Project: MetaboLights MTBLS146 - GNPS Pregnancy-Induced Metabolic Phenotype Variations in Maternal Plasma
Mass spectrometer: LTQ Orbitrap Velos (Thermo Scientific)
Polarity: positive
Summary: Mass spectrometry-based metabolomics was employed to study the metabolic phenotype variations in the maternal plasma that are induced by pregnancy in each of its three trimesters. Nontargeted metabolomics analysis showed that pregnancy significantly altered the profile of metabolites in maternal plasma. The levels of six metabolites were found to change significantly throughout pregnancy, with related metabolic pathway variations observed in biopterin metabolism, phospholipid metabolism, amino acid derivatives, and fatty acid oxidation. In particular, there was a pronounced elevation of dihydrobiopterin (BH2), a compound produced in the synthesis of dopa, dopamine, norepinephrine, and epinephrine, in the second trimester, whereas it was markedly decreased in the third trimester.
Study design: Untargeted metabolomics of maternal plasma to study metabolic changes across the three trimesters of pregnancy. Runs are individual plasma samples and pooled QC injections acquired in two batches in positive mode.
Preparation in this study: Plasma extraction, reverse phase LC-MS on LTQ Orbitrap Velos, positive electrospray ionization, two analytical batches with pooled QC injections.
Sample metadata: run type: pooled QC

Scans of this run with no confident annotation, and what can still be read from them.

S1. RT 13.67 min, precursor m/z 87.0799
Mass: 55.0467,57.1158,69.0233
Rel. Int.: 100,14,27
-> Best ion formula, uncertain: C5H11O+. A better scan would help confirm this. Much of the strong signal is not assigned to this ion.

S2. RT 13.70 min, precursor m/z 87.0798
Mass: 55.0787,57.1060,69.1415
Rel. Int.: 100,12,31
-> Best ion formula, uncertain: C5H11O+. A better scan would help confirm this. Much of the strong signal is not assigned to this ion.

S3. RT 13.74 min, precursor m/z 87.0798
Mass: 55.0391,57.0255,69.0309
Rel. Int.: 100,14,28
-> Best ion formula, uncertain: C5H11O+. A better scan would help confirm this. Much of the strong signal is not assigned to this ion.
